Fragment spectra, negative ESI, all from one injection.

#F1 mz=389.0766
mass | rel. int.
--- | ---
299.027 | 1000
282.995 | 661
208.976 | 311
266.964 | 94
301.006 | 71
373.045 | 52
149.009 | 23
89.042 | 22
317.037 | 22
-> Candidate ion formulas, none certain: C13H17N4O8S- 0.09. Eluted at 144 s.

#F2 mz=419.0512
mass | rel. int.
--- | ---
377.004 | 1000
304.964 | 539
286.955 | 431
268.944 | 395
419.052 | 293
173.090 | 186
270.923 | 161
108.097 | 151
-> Reads as inorganic or metal-containing ion. Eluted at 163 s.

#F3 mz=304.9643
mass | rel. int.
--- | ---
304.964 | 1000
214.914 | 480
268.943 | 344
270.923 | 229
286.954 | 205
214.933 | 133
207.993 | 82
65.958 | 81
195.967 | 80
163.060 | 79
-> Reads as inorganic or metal-containing ion. Eluted at 181 s.

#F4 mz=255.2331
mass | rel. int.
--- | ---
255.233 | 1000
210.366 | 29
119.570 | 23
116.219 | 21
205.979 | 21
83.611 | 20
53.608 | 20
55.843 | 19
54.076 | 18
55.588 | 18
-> Tentative composition C16H31O2-. This scan alone may not settle the call. Eluted at 222 s.

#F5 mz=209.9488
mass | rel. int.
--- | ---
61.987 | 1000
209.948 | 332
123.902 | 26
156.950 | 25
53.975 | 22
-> Reads as inorganic or metal-containing ion. Eluted at 210 s.

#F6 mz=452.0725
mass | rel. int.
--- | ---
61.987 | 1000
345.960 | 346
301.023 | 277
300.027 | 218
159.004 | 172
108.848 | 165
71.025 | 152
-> Reads as inorganic or metal-containing ion. This scan alone may not settle the call. The spectrum may be mixed. Eluted at 142 s.

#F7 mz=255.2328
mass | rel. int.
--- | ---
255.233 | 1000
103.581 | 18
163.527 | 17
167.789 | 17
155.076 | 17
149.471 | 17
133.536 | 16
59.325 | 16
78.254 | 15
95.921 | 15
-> Tentative composition C16H31O2-. This scan alone may not settle the call. Eluted at 180 s.

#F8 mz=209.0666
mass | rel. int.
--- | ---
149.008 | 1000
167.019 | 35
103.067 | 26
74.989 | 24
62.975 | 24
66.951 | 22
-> Candidate ion formulas, none certain: C6H8F3N4O- 0.79. Top candidate: [M-H]- of C6H9F3N4O. Eluted at 184 s.

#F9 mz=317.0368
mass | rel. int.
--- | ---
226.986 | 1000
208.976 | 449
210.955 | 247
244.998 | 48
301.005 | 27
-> Reads as inorganic or metal-containing ion. Eluted at 140 s.

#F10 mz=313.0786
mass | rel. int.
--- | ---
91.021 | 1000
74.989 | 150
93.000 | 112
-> Candidate ion formulas, none certain: C14H18ClN2O2S- 0.13. Eluted at 176 s.

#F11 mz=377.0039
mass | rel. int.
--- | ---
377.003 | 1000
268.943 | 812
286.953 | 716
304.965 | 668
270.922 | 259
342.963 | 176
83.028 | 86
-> Reads as inorganic or metal-containing ion. Eluted at 140 s.

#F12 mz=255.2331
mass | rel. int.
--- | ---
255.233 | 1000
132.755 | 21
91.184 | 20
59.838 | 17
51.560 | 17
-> Tentative composition C16H31O2-. This scan alone may not settle the call. Eluted at 238 s.

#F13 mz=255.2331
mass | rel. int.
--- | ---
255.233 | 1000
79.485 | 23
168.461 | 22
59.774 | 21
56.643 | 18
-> Ion formula C16H31O2-; adduct and structure open. This scan alone may not settle the call. Eluted at 230 s.

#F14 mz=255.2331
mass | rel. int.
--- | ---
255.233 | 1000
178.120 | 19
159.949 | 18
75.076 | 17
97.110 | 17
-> Ion formula C16H31O2-; adduct and structure open. Eluted at 213 s.

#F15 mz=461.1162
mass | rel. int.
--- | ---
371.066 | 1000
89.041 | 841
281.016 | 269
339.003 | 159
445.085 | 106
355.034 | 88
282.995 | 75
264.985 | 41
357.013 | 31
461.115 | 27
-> Unassigned. Eluted at 185 s.

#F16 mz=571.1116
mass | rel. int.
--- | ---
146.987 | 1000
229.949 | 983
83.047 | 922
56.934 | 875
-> Reads as inorganic or metal-containing ion. Eluted at 145 s.

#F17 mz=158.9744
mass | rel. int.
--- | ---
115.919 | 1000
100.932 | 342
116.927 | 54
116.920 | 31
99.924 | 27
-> Reads as inorganic or metal-containing ion. Eluted at 164 s.

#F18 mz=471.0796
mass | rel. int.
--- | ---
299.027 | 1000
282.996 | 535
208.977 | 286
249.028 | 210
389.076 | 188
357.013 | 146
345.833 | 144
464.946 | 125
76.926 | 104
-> Candidate ion formulas, none certain: C16H23O14S- 0.46; C20H23O9S2- 0.23. Eluted at 139 s.

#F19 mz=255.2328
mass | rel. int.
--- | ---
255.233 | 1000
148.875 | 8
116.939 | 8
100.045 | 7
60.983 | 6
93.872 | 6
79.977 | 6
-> Tentative composition C16H31O2-. Eluted at 155 s.

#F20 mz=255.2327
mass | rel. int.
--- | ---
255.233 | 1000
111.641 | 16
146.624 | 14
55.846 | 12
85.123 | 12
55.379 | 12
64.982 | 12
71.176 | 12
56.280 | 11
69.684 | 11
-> Tentative composition C16H31O2-. This scan alone may not settle the call. Eluted at 172 s.

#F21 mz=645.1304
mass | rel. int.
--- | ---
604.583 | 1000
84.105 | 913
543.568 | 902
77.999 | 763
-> Tentative composition C26H29O19-. This scan alone may not settle the call. Some main peaks are unassigned, so the spectrum may be mixed. Eluted at 156 s.

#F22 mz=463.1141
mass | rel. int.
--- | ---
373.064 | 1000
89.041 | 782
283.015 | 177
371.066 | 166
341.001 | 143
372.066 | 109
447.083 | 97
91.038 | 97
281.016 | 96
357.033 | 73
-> No annotation. Eluted at 169 s.

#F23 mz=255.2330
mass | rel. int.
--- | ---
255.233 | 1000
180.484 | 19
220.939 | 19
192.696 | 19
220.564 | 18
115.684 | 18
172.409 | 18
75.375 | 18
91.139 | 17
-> Tentative composition C16H31O2-. This scan alone may not settle the call. Eluted at 197 s.

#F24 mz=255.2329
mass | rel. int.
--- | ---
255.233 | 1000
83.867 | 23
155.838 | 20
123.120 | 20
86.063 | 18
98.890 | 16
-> Tentative composition C16H31O2-. Eluted at 189 s.

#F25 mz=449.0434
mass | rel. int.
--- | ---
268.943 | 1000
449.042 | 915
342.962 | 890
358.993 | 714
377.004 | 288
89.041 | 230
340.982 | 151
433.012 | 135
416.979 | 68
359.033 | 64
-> Reads as inorganic or metal-containing ion. This scan alone may not settle the call. Eluted at 183 s.

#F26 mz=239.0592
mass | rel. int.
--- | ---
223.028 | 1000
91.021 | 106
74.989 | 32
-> Candidate ion formulas, none certain: C11H12ClN2O2- 0.67. Top candidate: [M-H]- of C11H13ClN2O2. Eluted at 153 s.

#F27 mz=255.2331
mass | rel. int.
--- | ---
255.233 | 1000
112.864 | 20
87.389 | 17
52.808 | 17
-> Tentative composition C16H31O2-. This scan alone may not settle the call. Eluted at 205 s.

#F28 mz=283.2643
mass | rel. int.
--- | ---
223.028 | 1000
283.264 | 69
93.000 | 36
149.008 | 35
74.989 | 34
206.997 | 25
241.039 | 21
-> Tentative composition C18H35O2-. Some main peaks are unassigned, so the spectrum may be mixed. Eluted at 164 s.

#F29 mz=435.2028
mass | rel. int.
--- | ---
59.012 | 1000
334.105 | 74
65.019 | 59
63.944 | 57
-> Ion formula C23H31O8-; adduct and structure open. Eluted at 231 s.

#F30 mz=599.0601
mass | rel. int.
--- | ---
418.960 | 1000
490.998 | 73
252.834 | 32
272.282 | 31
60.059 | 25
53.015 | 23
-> Reads as inorganic or metal-containing ion. Eluted at 143 s.

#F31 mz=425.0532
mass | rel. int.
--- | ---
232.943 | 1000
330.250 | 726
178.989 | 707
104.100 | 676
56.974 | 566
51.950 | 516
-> Reads as inorganic or metal-containing ion. Eluted at 138 s.

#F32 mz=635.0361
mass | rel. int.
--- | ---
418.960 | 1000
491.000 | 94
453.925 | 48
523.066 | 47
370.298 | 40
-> Reads as inorganic or metal-containing ion. Eluted at 166 s.

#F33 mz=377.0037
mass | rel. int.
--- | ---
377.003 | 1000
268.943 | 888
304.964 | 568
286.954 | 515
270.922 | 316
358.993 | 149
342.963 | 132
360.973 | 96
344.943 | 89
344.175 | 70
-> Reads as inorganic or metal-containing ion. Eluted at 163 s.

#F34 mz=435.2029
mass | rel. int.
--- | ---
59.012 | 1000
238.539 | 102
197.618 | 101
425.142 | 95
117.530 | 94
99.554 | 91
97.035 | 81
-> Tentative composition C23H31O8-. Eluted at 215 s.

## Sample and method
Source: Homo sapiens
MS platform: Thermo Scientific Q Exactive Orbitrap
Time: run-in end (before transplantation)
Method: lipidomics negative mode
Material: cerebrospinal fluid
Treatment: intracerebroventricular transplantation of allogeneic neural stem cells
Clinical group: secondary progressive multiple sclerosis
Run details: time group: REND
Study: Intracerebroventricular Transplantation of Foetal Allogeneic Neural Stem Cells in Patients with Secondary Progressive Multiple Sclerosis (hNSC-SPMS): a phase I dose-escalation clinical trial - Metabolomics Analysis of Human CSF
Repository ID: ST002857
